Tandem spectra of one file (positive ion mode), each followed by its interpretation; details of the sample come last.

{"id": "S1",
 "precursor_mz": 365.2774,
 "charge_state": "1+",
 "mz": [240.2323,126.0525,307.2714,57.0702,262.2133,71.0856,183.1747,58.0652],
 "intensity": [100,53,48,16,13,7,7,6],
 "label": ["C15H30NO+ (C4H8NNaO2 lost)","C4H9NNaO2+","","C4H9+","C15H29NNaO+ (C4H9NO2 lost)","C5H11+","C12H23O+ (C7H15N2NaO2 lost)","C3H8N+"]}
Call: Likely Lauramidopropyl betaine, CCCCCCCCCCCC(=O)NCCC[N+](C)(C)CC(=O)[O-] or a close isomer (C19H38N2O3, [M+Na]+). Likely class: Carboxylic acids and derivatives. Estimated probability 0.76. Retention 753 s.
Possible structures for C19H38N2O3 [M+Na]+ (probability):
Lauramidopropyl betaine, CCCCCCCCCCCC(=O)NCCC[N+](C)(C)CC(=O)[O-], p=76%
other, p=24%

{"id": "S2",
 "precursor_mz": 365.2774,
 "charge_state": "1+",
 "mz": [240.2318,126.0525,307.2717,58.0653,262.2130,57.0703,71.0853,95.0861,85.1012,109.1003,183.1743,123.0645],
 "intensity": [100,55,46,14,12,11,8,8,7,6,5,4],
 "label": ["C15H30NO+ (C4H8NNaO2 lost)","C4H9NNaO2+","","C3H8N+","C15H29NNaO+ (C4H9NO2 lost)","C4H9+","C5H11+","C7H11+","C6H13+","","C12H23O+ (C7H15N2NaO2 lost)",""]}
Call: Likely Lauramidopropyl betaine, CCCCCCCCCCCC(=O)NCCC[N+](C)(C)CC(=O)[O-] or a close isomer (C19H38N2O3, [M+Na]+). Estimated probability 0.75. Retention 735 s.
Possible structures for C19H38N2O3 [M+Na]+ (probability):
Lauramidopropyl betaine, CCCCCCCCCCCC(=O)NCCC[N+](C)(C)CC(=O)[O-], p=75%
other, p=25%

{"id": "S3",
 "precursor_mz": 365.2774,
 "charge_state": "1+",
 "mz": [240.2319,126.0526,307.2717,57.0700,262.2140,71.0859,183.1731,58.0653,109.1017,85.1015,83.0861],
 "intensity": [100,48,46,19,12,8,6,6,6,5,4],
 "label": ["C15H30NO+ (C4H8NNaO2 lost)","C4H9NNaO2+","","C4H9+","","C5H11+","C12H23O+ (C7H15N2NaO2 lost)","C3H8N+","C8H13+","C6H13+","C6H11+"]}
Call: Likely Lauramidopropyl betaine, CCCCCCCCCCCC(=O)NCCC[N+](C)(C)CC(=O)[O-] or a close isomer (C19H38N2O3, [M+Na]+). Estimated probability 0.75. Retention 739 s.
Possible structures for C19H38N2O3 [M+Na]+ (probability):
Lauramidopropyl betaine, CCCCCCCCCCCC(=O)NCCC[N+](C)(C)CC(=O)[O-], p=75%
other, p=25%

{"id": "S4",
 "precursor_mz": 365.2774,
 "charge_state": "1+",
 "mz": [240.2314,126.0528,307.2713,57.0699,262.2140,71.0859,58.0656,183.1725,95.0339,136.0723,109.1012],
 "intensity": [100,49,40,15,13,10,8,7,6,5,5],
 "label": ["C15H30NO+ (C4H8NNaO2 lost)","C4H9NNaO2+","C17H36N2NaO+ (C2H2O2 lost)","C4H9+","","C5H11+","C3H8N+","C12H23O+ (C7H15N2NaO2 lost)","","C6H11NNaO+","C8H13+"]}
Call: Likely Lauramidopropyl betaine, CCCCCCCCCCCC(=O)NCCC[N+](C)(C)CC(=O)[O-] or a close isomer (C19H38N2O3, [M+Na]+). Estimated probability 0.85. Retention 749 s.
Possible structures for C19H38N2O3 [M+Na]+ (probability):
Lauramidopropyl betaine, CCCCCCCCCCCC(=O)NCCC[N+](C)(C)CC(=O)[O-], p=85%
other, p=15%

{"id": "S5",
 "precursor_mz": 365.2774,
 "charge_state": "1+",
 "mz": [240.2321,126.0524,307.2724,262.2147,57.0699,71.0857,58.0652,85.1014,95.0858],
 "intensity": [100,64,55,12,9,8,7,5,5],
 "label": ["C15H30NO+ (C4H8NNaO2 lost)","C4H9NNaO2+","","","C4H9+","C5H11+","C3H8N+","C6H13+","C7H11+"]}
Call: Likely Lauramidopropyl betaine, CCCCCCCCCCCC(=O)NCCC[N+](C)(C)CC(=O)[O-] or a close isomer (C19H38N2O3, [M+Na]+). Estimated probability 0.76. Retention 729 s.
Possible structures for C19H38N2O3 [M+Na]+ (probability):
Lauramidopropyl betaine, CCCCCCCCCCCC(=O)NCCC[N+](C)(C)CC(=O)[O-], p=76%
other, p=24%

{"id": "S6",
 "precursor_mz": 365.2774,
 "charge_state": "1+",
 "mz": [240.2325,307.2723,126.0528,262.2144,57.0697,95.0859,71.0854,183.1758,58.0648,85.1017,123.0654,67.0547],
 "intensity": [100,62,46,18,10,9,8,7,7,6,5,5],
 "label": ["C15H30NO+ (C4H8NNaO2 lost)","","C4H9NNaO2+","","C4H9+","C7H11+","C5H11+","C12H23O+ (C7H15N2NaO2 lost)","C3H8N+","C6H13+","","C5H7+"]}
Call: Likely Lauramidopropyl betaine, CCCCCCCCCCCC(=O)NCCC[N+](C)(C)CC(=O)[O-] or a close isomer (C19H38N2O3, [M+Na]+). Likely class: Carboxylic acids and derivatives. Estimated probability 0.75. Retention 751 s.
Possible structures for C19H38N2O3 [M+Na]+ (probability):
Lauramidopropyl betaine, CCCCCCCCCCCC(=O)NCCC[N+](C)(C)CC(=O)[O-], p=75%
other, p=25%

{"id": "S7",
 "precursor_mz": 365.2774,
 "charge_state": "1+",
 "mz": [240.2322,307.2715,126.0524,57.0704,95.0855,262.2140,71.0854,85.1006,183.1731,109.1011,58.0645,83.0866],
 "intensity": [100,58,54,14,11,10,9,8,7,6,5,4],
 "label": ["C15H30NO+ (C4H8NNaO2 lost)","","C4H9NNaO2+","C4H9+","C7H11+","","C5H11+","C6H13+","C12H23O+ (C7H15N2NaO2 lost)","C8H13+","C3H8N+","C6H11+"]}
Call: Likely Lauramidopropyl betaine, CCCCCCCCCCCC(=O)NCCC[N+](C)(C)CC(=O)[O-] or a close isomer (C19H38N2O3, [M+Na]+). Likely class: Carboxylic acids and derivatives. Estimated probability 0.86. Retention 758 s.
Possible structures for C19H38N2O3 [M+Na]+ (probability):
Lauramidopropyl betaine, CCCCCCCCCCCC(=O)NCCC[N+](C)(C)CC(=O)[O-], p=86%
other, p=14%

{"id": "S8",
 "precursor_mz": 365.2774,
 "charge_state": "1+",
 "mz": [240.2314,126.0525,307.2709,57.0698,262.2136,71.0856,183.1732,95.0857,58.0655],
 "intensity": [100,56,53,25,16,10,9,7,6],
 "label": ["C15H30NO+ (C4H8NNaO2 lost)","C4H9NNaO2+","C17H36N2NaO+ (C2H2O2 lost)","C4H9+","C15H29NNaO+ (C4H9NO2 lost)","C5H11+","C12H23O+ (C7H15N2NaO2 lost)","C7H11+","C3H8N+"]}
Call: Likely Lauramidopropyl betaine, CCCCCCCCCCCC(=O)NCCC[N+](C)(C)CC(=O)[O-] or a close isomer (C19H38N2O3, [M+Na]+). Estimated probability 0.86. Retention 732 s.
Possible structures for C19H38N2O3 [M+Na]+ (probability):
Lauramidopropyl betaine, CCCCCCCCCCCC(=O)NCCC[N+](C)(C)CC(=O)[O-], p=86%
other, p=14%

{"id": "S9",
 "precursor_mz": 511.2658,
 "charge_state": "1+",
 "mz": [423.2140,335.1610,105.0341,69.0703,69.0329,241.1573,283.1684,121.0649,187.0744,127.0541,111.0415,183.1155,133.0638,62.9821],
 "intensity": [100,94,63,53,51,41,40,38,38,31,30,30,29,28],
 "label": ["","C20H24NaO3+ (C8H16O4 lost)","C7H5O+","C5H9+","C4H5O+","","","C8H9O+","","C10H7+","C4H8NaO2+","","",""]}
Call: Tentative composition C28H40NaO7+. Estimated probability 0.66. Retention 750 s.
Possible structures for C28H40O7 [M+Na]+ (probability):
Hydrocortisone buteprate, CCCC(=O)OC1(C(=O)COC(=O)CC)CCC2C3CCC4=CC(=O)CCC4(C)C3C(O)CC21C, p=30%
other, p=70%

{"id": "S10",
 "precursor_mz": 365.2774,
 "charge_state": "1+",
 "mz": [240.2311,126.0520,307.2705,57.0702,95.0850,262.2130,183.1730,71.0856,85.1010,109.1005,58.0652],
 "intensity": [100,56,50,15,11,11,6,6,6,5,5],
 "label": ["C15H30NO+ (C4H8NNaO2 lost)","C4H9NNaO2+","C17H36N2NaO+ (C2H2O2 lost)","C4H9+","C7H11+","C15H29NNaO+ (C4H9NO2 lost)","C12H23O+ (C7H15N2NaO2 lost)","C5H11+","C6H13+","C8H13+","C3H8N+"]}
Call: Likely Lauramidopropyl betaine, CCCCCCCCCCCC(=O)NCCC[N+](C)(C)CC(=O)[O-] or a close isomer (C19H38N2O3, [M+Na]+). Estimated probability 0.86. Retention 733 s.
Possible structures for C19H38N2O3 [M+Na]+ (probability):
Lauramidopropyl betaine, CCCCCCCCCCCC(=O)NCCC[N+](C)(C)CC(=O)[O-], p=86%
other, p=14%

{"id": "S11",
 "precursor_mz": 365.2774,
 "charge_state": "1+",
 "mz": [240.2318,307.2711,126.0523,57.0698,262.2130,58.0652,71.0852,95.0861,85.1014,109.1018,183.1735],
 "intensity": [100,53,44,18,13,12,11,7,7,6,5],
 "label": ["C15H30NO+ (C4H8NNaO2 lost)","C17H36N2NaO+ (C2H2O2 lost)","C4H9NNaO2+","C4H9+","C15H29NNaO+ (C4H9NO2 lost)","C3H8N+","C5H11+","C7H11+","C6H13+","C8H13+","C12H23O+ (C7H15N2NaO2 lost)"]}
Call: Likely Lauramidopropyl betaine, CCCCCCCCCCCC(=O)NCCC[N+](C)(C)CC(=O)[O-] or a close isomer (C19H38N2O3, [M+Na]+). Estimated probability 0.86. Retention 730 s.
Possible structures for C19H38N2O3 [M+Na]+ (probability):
Lauramidopropyl betaine, CCCCCCCCCCCC(=O)NCCC[N+](C)(C)CC(=O)[O-], p=86%
other, p=14%

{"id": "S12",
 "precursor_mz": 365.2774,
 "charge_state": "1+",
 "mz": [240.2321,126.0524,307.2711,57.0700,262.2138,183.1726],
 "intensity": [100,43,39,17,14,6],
 "label": ["C15H30NO+ (C4H8NNaO2 lost)","C4H9NNaO2+","C17H36N2NaO+ (C2H2O2 lost)","C4H9+","C15H29NNaO+ (C4H9NO2 lost)","C12H23O+ (C7H15N2NaO2 lost)"]}
Call: Likely Lauramidopropyl betaine, CCCCCCCCCCCC(=O)NCCC[N+](C)(C)CC(=O)[O-] or a close isomer (C19H38N2O3, [M+Na]+). Likely class: Carboxylic acids and derivatives. Estimated probability 0.76. Retention 756 s.
Possible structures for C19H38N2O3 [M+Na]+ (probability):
Lauramidopropyl betaine, CCCCCCCCCCCC(=O)NCCC[N+](C)(C)CC(=O)[O-], p=76%
other, p=24%

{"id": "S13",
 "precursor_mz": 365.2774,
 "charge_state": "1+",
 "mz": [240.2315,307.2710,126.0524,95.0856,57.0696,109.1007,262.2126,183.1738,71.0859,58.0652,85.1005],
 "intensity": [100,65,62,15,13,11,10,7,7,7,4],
 "label": ["C15H30NO+ (C4H8NNaO2 lost)","C17H36N2NaO+ (C2H2O2 lost)","C4H9NNaO2+","C7H11+","C4H9+","C8H13+","C15H29NNaO+ (C4H9NO2 lost)","C12H23O+ (C7H15N2NaO2 lost)","C5H11+","C3H8N+","C6H13+"]}
Call: Likely Lauramidopropyl betaine, CCCCCCCCCCCC(=O)NCCC[N+](C)(C)CC(=O)[O-] or a close isomer (C19H38N2O3, [M+Na]+). Estimated probability 0.75. Retention 744 s.
Possible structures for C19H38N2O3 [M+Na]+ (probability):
Lauramidopropyl betaine, CCCCCCCCCCCC(=O)NCCC[N+](C)(C)CC(=O)[O-], p=75%
other, p=25%

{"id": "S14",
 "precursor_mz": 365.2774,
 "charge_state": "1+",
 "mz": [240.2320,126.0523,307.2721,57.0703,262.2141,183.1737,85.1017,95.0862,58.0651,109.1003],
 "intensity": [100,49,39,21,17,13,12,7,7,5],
 "label": ["C15H30NO+ (C4H8NNaO2 lost)","C4H9NNaO2+","","C4H9+","","C12H23O+ (C7H15N2NaO2 lost)","C6H13+","C7H11+","C3H8N+",""]}
Call: Likely Lauramidopropyl betaine, CCCCCCCCCCCC(=O)NCCC[N+](C)(C)CC(=O)[O-] or a close isomer (C19H38N2O3, [M+Na]+). Estimated probability 0.86. Retention 754 s.
Possible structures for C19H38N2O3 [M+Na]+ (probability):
Lauramidopropyl betaine, CCCCCCCCCCCC(=O)NCCC[N+](C)(C)CC(=O)[O-], p=86%
other, p=14%

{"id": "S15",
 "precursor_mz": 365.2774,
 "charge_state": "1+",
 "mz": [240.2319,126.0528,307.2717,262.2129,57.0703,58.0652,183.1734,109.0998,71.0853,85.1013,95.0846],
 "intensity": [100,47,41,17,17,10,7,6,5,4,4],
 "label": ["C15H30NO+ (C4H8NNaO2 lost)","C4H9NNaO2+","","C15H29NNaO+ (C4H9NO2 lost)","C4H9+","C3H8N+","C12H23O+ (C7H15N2NaO2 lost)","","C5H11+","C6H13+",""]}
Call: Likely Lauramidopropyl betaine, CCCCCCCCCCCC(=O)NCCC[N+](C)(C)CC(=O)[O-] or a close isomer (C19H38N2O3, [M+Na]+). Likely class: Carboxylic acids and derivatives. Estimated probability 0.75. Retention 746 s.
Possible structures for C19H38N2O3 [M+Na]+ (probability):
Lauramidopropyl betaine, CCCCCCCCCCCC(=O)NCCC[N+](C)(C)CC(=O)[O-], p=75%
other, p=25%

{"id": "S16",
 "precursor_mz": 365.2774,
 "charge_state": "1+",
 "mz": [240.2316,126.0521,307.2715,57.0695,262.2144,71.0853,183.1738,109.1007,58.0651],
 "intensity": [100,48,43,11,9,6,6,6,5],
 "label": ["C15H30NO+ (C4H8NNaO2 lost)","C4H9NNaO2+","","C4H9+","","C5H11+","C12H23O+ (C7H15N2NaO2 lost)","C8H13+","C3H8N+"]}
Call: Likely Lauramidopropyl betaine, CCCCCCCCCCCC(=O)NCCC[N+](C)(C)CC(=O)[O-] or a close isomer (C19H38N2O3, [M+Na]+). Estimated probability 0.75. Retention 747 s.
Possible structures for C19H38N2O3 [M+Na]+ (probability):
Lauramidopropyl betaine, CCCCCCCCCCCC(=O)NCCC[N+](C)(C)CC(=O)[O-], p=75%
other, p=25%

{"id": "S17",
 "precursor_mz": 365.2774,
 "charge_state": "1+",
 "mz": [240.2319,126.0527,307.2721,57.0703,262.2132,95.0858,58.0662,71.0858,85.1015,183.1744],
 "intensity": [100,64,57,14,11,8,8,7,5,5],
 "label": ["C15H30NO+ (C4H8NNaO2 lost)","C4H9NNaO2+","","C4H9+","C15H29NNaO+ (C4H9NO2 lost)","C7H11+","C3H8N+","C5H11+","C6H13+","C12H23O+ (C7H15N2NaO2 lost)"]}
Call: Likely Lauramidopropyl betaine, CCCCCCCCCCCC(=O)NCCC[N+](C)(C)CC(=O)[O-] or a close isomer (C19H38N2O3, [M+Na]+). Estimated probability 0.75. Retention 742 s.
Possible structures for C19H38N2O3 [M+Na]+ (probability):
Lauramidopropyl betaine, CCCCCCCCCCCC(=O)NCCC[N+](C)(C)CC(=O)[O-], p=75%
other, p=25%

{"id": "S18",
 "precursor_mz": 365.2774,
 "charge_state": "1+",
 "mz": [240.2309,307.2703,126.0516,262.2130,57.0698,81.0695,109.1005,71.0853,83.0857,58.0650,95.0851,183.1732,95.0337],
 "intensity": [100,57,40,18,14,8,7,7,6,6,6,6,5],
 "label": ["C15H30NO+ (C4H8NNaO2 lost)","C17H36N2NaO+ (C2H2O2 lost)","C4H9NNaO2+","C15H29NNaO+ (C4H9NO2 lost)","C4H9+","C6H9+","C8H13+","C5H11+","C6H11+","C3H8N+","C7H11+","C12H23O+ (C7H15N2NaO2 lost)",""]}
Call: Likely Lauramidopropyl betaine, CCCCCCCCCCCC(=O)NCCC[N+](C)(C)CC(=O)[O-] or a close isomer (C19H38N2O3, [M+Na]+). Likely class: Carboxylic acids and derivatives. Estimated probability 0.75. Retention 752 s.
Possible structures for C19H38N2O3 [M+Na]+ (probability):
Lauramidopropyl betaine, CCCCCCCCCCCC(=O)NCCC[N+](C)(C)CC(=O)[O-], p=75%
other, p=25%

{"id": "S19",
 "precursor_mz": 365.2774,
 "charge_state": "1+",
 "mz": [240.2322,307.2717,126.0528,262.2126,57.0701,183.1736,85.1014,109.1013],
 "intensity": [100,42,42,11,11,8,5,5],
 "label": ["C15H30NO+ (C4H8NNaO2 lost)","","C4H9NNaO2+","C15H29NNaO+ (C4H9NO2 lost)","C4H9+","C12H23O+ (C7H15N2NaO2 lost)","C6H13+","C8H13+"]}
Call: Likely Lauramidopropyl betaine, CCCCCCCCCCCC(=O)NCCC[N+](C)(C)CC(=O)[O-] or a close isomer (C19H38N2O3, [M+Na]+). Likely class: Carboxylic acids and derivatives. Estimated probability 0.75. Retention 762 s.
Possible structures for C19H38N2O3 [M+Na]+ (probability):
Lauramidopropyl betaine, CCCCCCCCCCCC(=O)NCCC[N+](C)(C)CC(=O)[O-], p=75%
other, p=25%

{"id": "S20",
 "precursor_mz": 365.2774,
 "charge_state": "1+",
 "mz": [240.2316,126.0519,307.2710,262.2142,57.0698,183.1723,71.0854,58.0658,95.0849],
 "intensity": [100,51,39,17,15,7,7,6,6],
 "label": ["C15H30NO+ (C4H8NNaO2 lost)","C4H9NNaO2+","C17H36N2NaO+ (C2H2O2 lost)","","C4H9+","","C5H11+","C3H8N+","C7H11+"]}
Call: Likely Lauramidopropyl betaine, CCCCCCCCCCCC(=O)NCCC[N+](C)(C)CC(=O)[O-] or a close isomer (C19H38N2O3, [M+Na]+). Likely class: Carboxylic acids and derivatives. Estimated probability 0.75. Retention 737 s.
Possible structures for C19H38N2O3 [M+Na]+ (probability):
Lauramidopropyl betaine, CCCCCCCCCCCC(=O)NCCC[N+](C)(C)CC(=O)[O-], p=75%
other, p=25%

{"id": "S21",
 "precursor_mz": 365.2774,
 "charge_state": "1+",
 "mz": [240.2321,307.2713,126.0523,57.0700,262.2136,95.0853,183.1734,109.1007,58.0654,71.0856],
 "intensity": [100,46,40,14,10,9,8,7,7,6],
 "label": ["C15H30NO+ (C4H8NNaO2 lost)","","C4H9NNaO2+","C4H9+","C15H29NNaO+ (C4H9NO2 lost)","C7H11+","C12H23O+ (C7H15N2NaO2 lost)","C8H13+","C3H8N+","C5H11+"]}
Call: Likely Lauramidopropyl betaine, CCCCCCCCCCCC(=O)NCCC[N+](C)(C)CC(=O)[O-] or a close isomer (C19H38N2O3, [M+Na]+). Estimated probability 0.86. Retention 738 s.
Possible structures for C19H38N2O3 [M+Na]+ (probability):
Lauramidopropyl betaine, CCCCCCCCCCCC(=O)NCCC[N+](C)(C)CC(=O)[O-], p=86%
other, p=14%

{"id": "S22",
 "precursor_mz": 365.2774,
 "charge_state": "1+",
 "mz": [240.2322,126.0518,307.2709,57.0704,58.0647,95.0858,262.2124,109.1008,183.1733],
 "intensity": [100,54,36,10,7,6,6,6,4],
 "label": ["C15H30NO+ (C4H8NNaO2 lost)","C4H9NNaO2+","C17H36N2NaO+ (C2H2O2 lost)","C4H9+","C3H8N+","C7H11+","C15H29NNaO+ (C4H9NO2 lost)","C8H13+","C12H23O+ (C7H15N2NaO2 lost)"]}
Call: Likely Lauramidopropyl betaine, CCCCCCCCCCCC(=O)NCCC[N+](C)(C)CC(=O)[O-] or a close isomer (C19H38N2O3, [M+Na]+). Likely class: Carboxylic acids and derivatives. Estimated probability 0.75. Retention 757 s.
Possible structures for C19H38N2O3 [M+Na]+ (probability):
Lauramidopropyl betaine, CCCCCCCCCCCC(=O)NCCC[N+](C)(C)CC(=O)[O-], p=75%
other, p=25%

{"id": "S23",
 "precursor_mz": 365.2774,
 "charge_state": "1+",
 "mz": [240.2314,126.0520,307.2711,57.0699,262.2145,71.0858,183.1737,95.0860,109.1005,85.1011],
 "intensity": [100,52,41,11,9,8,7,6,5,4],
 "label": ["C15H30NO+ (C4H8NNaO2 lost)","C4H9NNaO2+","C17H36N2NaO+ (C2H2O2 lost)","C4H9+","","C5H11+","C12H23O+ (C7H15N2NaO2 lost)","C7H11+","C8H13+","C6H13+"]}
Call: Likely Lauramidopropyl betaine, CCCCCCCCCCCC(=O)NCCC[N+](C)(C)CC(=O)[O-] or a close isomer (C19H38N2O3, [M+Na]+). Likely class: Carboxylic acids and derivatives. Estimated probability 0.75. Retention 760 s.
Possible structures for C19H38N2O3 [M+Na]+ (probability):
Lauramidopropyl betaine, CCCCCCCCCCCC(=O)NCCC[N+](C)(C)CC(=O)[O-], p=75%
other, p=25%

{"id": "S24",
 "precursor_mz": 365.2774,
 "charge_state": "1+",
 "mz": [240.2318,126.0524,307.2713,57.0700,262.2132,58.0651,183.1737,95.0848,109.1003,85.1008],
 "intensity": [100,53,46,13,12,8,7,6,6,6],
 "label": ["C15H30NO+ (C4H8NNaO2 lost)","C4H9NNaO2+","C17H36N2NaO+ (C2H2O2 lost)","C4H9+","C15H29NNaO+ (C4H9NO2 lost)","C3H8N+","C12H23O+ (C7H15N2NaO2 lost)","C7H11+","","C6H13+"]}
Call: Likely Lauramidopropyl betaine, CCCCCCCCCCCC(=O)NCCC[N+](C)(C)CC(=O)[O-] or a close isomer (C19H38N2O3, [M+Na]+). Likely class: Carboxylic acids and derivatives. Estimated probability 0.75. Retention 740 s.
Possible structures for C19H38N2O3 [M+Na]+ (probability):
Lauramidopropyl betaine, CCCCCCCCCCCC(=O)NCCC[N+](C)(C)CC(=O)[O-], p=75%
other, p=25%

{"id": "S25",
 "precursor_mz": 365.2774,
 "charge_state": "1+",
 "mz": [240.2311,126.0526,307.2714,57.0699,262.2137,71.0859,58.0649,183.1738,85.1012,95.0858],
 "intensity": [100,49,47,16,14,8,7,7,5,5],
 "label": ["C15H30NO+ (C4H8NNaO2 lost)","C4H9NNaO2+","","C4H9+","C15H29NNaO+ (C4H9NO2 lost)","C5H11+","C3H8N+","C12H23O+ (C7H15N2NaO2 lost)","C6H13+","C7H11+"]}
Call: Likely Lauramidopropyl betaine, CCCCCCCCCCCC(=O)NCCC[N+](C)(C)CC(=O)[O-] or a close isomer (C19H38N2O3, [M+Na]+). Estimated probability 0.86. Retention 743 s.
Possible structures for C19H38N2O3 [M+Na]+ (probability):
Lauramidopropyl betaine, CCCCCCCCCCCC(=O)NCCC[N+](C)(C)CC(=O)[O-], p=86%
other, p=14%

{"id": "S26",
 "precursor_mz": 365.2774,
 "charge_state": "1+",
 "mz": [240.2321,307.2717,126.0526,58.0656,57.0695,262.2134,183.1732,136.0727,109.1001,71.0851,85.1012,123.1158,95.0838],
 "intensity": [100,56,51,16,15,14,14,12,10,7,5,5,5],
 "label": ["C15H30NO+ (C4H8NNaO2 lost)","","C4H9NNaO2+","C3H8N+","C4H9+","C15H29NNaO+ (C4H9NO2 lost)","C12H23O+ (C7H15N2NaO2 lost)","C6H11NNaO+","","C5H11+","C6H13+","",""]}
Call: Likely Lauramidopropyl betaine, CCCCCCCCCCCC(=O)NCCC[N+](C)(C)CC(=O)[O-] or a close isomer (C19H38N2O3, [M+Na]+). Estimated probability 0.74. Retention 761 s.
Possible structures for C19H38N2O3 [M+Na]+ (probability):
Lauramidopropyl betaine, CCCCCCCCCCCC(=O)NCCC[N+](C)(C)CC(=O)[O-], p=74%
other, p=26%

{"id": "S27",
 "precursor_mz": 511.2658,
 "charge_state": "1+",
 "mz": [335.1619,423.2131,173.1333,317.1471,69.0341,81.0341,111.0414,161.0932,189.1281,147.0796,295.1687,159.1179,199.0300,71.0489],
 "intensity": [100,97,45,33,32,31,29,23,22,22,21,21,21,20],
 "label": ["C20H24NaO3+ (C8H16O4 lost)","","C13H17+","","C4H5O+","C5H5O+","C4H8NaO2+","C9H14NaO+","C13H17O+","","","C12H15+","","C4H7O+"]}
Call: [M+Na]+ of C28H40O7; best candidate, uncertain: Hydrocortisone buteprate, CCCC(=O)OC1(C(=O)COC(=O)CC)CCC2C3CCC4=CC(=O)CCC4(C)C3C(O)CC21C. Estimated probability 0.62. Retention 746 s.
Possible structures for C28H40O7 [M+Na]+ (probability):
Hydrocortisone buteprate, CCCC(=O)OC1(C(=O)COC(=O)CC)CCC2C3CCC4=CC(=O)CCC4(C)C3C(O)CC21C, p=62%
other, p=38%

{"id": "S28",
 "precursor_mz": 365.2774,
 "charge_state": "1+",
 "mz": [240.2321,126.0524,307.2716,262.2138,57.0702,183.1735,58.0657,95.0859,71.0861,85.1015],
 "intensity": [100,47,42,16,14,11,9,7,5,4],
 "label": ["C15H30NO+ (C4H8NNaO2 lost)","C4H9NNaO2+","","C15H29NNaO+ (C4H9NO2 lost)","C4H9+","C12H23O+ (C7H15N2NaO2 lost)","C3H8N+","C7H11+","C5H11+","C6H13+"]}
Call: Likely Lauramidopropyl betaine, CCCCCCCCCCCC(=O)NCCC[N+](C)(C)CC(=O)[O-] or a close isomer (C19H38N2O3, [M+Na]+). Likely class: Carboxylic acids and derivatives. Estimated probability 0.75. Retention 748 s.
Possible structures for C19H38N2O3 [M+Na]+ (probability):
Lauramidopropyl betaine, CCCCCCCCCCCC(=O)NCCC[N+](C)(C)CC(=O)[O-], p=75%
other, p=25%

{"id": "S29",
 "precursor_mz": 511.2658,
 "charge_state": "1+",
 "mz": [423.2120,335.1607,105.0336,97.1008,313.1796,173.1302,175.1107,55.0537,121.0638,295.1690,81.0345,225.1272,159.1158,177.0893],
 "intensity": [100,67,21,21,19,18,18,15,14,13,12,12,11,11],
 "label": ["C24H32NaO5+ (C4H8O2 lost)","C20H24NaO3+ (C8H16O4 lost)","C7H5O+","C7H13+","","","","C4H7+","","","C5H5O+","","",""]}
Call: Tentative composition C28H40NaO7+. Estimated probability 0.66. Retention 748 s.
Possible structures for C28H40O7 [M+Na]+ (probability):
Hydrocortisone buteprate, CCCC(=O)OC1(C(=O)COC(=O)CC)CCC2C3CCC4=CC(=O)CCC4(C)C3C(O)CC21C, p=24%
other, p=76%

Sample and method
Organism: Euphorbia amygdaloides ssp semiperfoliata
Preparation in this study: Plant extract and fractions analysed by supercritical fluid chromatography (CO2 with ethanol) on an Agilent 6540 QTOF.
Sample metadata: method: SFC-QTOF MS/MS, Agilent 6540, CO2 with ethanol
Title: SFC-MS/MS of extract and fractions from Euphorbia amygdaloides ssp semiperfoliata (Euphorbiaceae, plant)
Tags: Euphorbia, Diterpene, SFC, QTOF, Supercritical fluid chromatography
